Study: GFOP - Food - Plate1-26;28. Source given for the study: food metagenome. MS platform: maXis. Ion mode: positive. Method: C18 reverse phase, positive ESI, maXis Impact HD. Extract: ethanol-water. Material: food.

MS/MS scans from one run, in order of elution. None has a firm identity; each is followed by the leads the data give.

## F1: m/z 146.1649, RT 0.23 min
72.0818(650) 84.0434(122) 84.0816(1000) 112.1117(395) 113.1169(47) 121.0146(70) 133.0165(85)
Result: The ion is C7H20N3+. This scan alone may not settle the call. Some main peaks are unassigned, so the spectrum may be mixed.

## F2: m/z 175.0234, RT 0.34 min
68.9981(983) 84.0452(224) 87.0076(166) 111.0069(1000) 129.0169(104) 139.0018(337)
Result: The ion is C6H7O6+. This scan alone may not settle the call. (p = 0.96).
Chance of each structure: Citric acid, O=C(O)CC(O)(CC(=O)O)C(=O)O as [M+H-H2O]+: 30%; 3,4-dihydroxyhexa-2,4-dienedioic acid, O=C(O)C=C(O)C(O)=CC(=O)O as [M+H]+: 19%; Aconitic acid, O=C(O)C=C(CC(=O)O)C(=O)O as [M+H]+: 8%; 2,4-dioxohexanedioic acid, O=C(O)CC(=O)CC(=O)C(=O)O as [M+H]+ (in silico): 3%; something else: 40%
Peaks: 87.0076: C3H3O3+; 111.0069: C5H3O3+

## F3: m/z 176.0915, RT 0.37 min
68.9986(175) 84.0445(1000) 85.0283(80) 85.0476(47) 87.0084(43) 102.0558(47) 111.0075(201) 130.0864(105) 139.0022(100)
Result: Tentatively Poly(gamma-ethyl L-glutamate), CCOC(=O)CCC(N)C(=O)O (C7H13NO4, [M+H]+). Likely class: Carboxylic acids and derivatives. (p = 0.68).
Chance of each structure for C7H13NO4 [M+H]+: Poly(gamma-ethyl L-glutamate), CCOC(=O)CCC(N)C(=O)O: 68%; 4-amino-5-ethoxy-5-oxopentanoic acid, CCOC(=O)C(N)CCC(=O)O: 5%; something else: 27%
Peaks: 84.0445: C4H6NO+; 85.0283: C4H5O2+; 87.0084: C3H3O3+; 102.0558: C4H8NO2+; 130.0864: C6H12NO2+

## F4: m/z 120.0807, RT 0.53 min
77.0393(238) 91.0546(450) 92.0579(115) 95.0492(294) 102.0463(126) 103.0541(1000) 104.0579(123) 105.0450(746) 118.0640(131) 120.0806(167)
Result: The ion is C8H10N+. This scan alone may not settle the call. (p = 0.98).
Peaks: 77.0393: C6H5+; 91.0546: C7H7+; 102.0463: C8H6+•; 103.0541: C8H7+; 120.0806: C8H10N+ (precursor)

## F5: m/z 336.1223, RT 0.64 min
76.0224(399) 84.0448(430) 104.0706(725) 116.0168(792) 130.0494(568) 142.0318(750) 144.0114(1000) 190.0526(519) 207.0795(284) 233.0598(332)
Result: Likely Glutathione ethyl ester, CCOC(=O)CNC(=O)C(CS)NC(=O)CCC(N)C(=O)O or a close isomer (C12H21N3O6S, [M+H]+). (p = 0.78).
Chance of each structure for C12H21N3O6S [M+H]+: Glutathione ethyl ester, CCOC(=O)CNC(=O)C(CS)NC(=O)CCC(N)C(=O)O: 78%; something else: 22%
Peaks: 76.0224: C2H6NS+; 84.0448: C4H6NO+; 104.0706: C4H10NO2+; 116.0168: C4H6NOS+; 130.0494: C5H8NO3+; 142.0318: C6H8NOS+; 144.0114: C5H6NO2S+; 190.0526: C7H12NO3S+; 207.0795: C7H15N2O3S+; 233.0598: C8H13N2O4S+

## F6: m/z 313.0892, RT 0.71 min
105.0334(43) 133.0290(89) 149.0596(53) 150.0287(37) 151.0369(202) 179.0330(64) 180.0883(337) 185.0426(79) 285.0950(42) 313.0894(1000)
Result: The ion is C12H18NaO8+. This scan alone may not settle the call. (p = 0.91).
Chance of each structure for C12H18O8 [M+Na]+: CC1=C(OC2OC(CO)C(O)C(O)C2O)C(=O)OC1C: 6%; 2,5-dimethyl-4-hydroxy-3(2H)-furanone beta-glucopyranoside, CC1=C(OC2OC(CO)C(O)C(O)C2O)C(=O)C(C)O1: 4%; CC1=C(OC2OC(CO)C(O)C(O)C2O)OC(C)C1=O: 3%; something else: 87%
Peaks: 105.0334: C7H5O+; 133.0290: C8H5O2+; 149.0596: C9H9O2+; 151.0369: C6H8NaO3+; 179.0330: C9H7O4+; 185.0426: C6H10NaO5+; 285.0950: C11H18NaO7+; 313.0894: C12H18NaO8+ (precursor)

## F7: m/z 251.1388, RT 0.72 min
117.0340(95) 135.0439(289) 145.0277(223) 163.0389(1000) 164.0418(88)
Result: Likely Caffeoyl putrescin, NCCCCNC(=O)C=Cc1ccc(O)c(O)c1 (C13H18N2O3, [M+H]+). (p = 0.88).
Chance of each structure for C13H18N2O3 [M+H]+: Caffeoyl putrescin, NCCCCNC(=O)C=Cc1ccc(O)c(O)c1: 88%; something else: 12%
Peaks: 117.0340: C8H5O+; 135.0439: C8H7O2+ (piece *C=Cc1ccc(O)c(O)c1); 163.0389: C9H7O3+ caffeoyl acylium

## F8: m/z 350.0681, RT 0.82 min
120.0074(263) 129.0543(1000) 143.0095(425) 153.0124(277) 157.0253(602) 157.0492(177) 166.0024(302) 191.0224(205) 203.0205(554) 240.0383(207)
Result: Fragments with one fitting formula: 129.0543 C6H9O3+. No formula scored well. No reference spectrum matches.

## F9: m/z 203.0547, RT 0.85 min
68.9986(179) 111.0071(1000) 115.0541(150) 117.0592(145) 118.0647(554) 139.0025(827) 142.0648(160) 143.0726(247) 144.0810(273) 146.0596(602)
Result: The ion is C8H11O6+. This scan alone may not settle the call. Some main peaks are unassigned, so the spectrum may be mixed.

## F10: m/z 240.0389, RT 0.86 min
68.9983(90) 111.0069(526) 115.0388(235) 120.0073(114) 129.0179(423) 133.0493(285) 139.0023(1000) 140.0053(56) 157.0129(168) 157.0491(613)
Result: Fragments with one fitting formula: 111.0069 C5H3O3+. No formula scored well. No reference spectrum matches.

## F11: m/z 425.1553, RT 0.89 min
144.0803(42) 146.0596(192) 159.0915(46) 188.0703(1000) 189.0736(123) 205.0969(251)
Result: Likely formula C19H24N2O9 ([M+H]+, ion C19H25N2O9+). This scan alone may not settle the call. (p = 0.72).
Peaks: 144.0803: C10H10N+; 146.0596: C9H8NO+; 159.0915: C10H11N2+; 188.0703: C11H10NO2+; 205.0969: C11H13N2O2+

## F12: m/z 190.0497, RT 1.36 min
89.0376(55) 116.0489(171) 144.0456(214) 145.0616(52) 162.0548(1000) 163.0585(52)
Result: Likely Kynurenic acid, O=C(O)c1cc(=O)c2ccccc2[nH]1 (C10H7NO3, [M+H]+). (p = 0.79).
Chance of each structure for C10H7NO3 [M+H]+: Kynurenic acid, O=C(O)c1cc(=O)c2ccccc2[nH]1: 79%; 8-hydroxy-2-quinolinecarboxylic acid, O=C(O)c1ccc2cccc(O)c2n1: 5%; something else: 16%
Peaks: 89.0376: C7H5+; 116.0489: C8H6N+; 162.0548: C9H8NO2+

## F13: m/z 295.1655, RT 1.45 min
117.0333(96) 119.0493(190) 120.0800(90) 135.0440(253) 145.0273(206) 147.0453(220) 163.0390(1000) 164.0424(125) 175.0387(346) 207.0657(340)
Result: Likely H-Tyr-Leu-OH, CC(C)CC(NC(=O)C(N)Cc1ccc(O)cc1)C(=O)O or a close isomer (C15H22N2O4, [M+H]+). This scan alone may not settle the call. (p = 0.83).
Chance of each structure for C15H22N2O4 [M+H]+: H-Tyr-Leu-OH, CC(C)CC(NC(=O)C(N)Cc1ccc(O)cc1)C(=O)O: 33%; H-Tyr-Ile-OH, CCC(C)C(NC(=O)C(N)Cc1ccc(O)cc1)C(=O)O: 8%; something else: 59%
Peaks: 117.0333: C8H5O+; 119.0493: C8H7O+; 120.0800: C8H10N+; 135.0440: C8H7O2+; 145.0273: C9H5O2+; 163.0390: C9H7O3+; 207.0657: C11H11O4+

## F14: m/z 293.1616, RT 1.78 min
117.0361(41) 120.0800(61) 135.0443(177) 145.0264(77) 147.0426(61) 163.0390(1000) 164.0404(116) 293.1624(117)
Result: [M+H]+ of C14H20N4O3; a weak lead is Caffeoylagmatine, NC(N)=NCCCCNC(=O)C=Cc1ccc(O)c(O)c1 or something close to it. (p = 0.52).
Chance of each structure for C14H20N4O3 [M+H]+: Caffeoylagmatine, NC(N)=NCCCCNC(=O)C=Cc1ccc(O)c(O)c1: 43%; NCCCCN=C(N)NC(=O)C=Cc1ccc(O)c(O)c1: 4%; something else: 53%
Peaks: 120.0800: C8H10N+; 135.0443: C8H7O2+; 163.0390: C9H7O3+; 293.1624: C14H21N4O3+ (precursor)

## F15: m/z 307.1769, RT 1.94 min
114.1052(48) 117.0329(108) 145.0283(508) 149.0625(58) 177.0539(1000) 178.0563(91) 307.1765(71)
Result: Likely formula C15H22N4O3 ([M+H]+, ion C15H23N4O3+). (p = 0.97).
Chance of each structure for C15H22N4O3 [M+H]+: Feruloyl agmatine, COc1cc(C=CC(=O)NCCCCNC(=N)N)ccc1O: 30%; something else: 70%
Peaks: 117.0329: C8H5O+; 145.0283: C9H5O2+; 177.0539: C10H9O3+; 307.1765: C15H23N4O3+ (precursor)
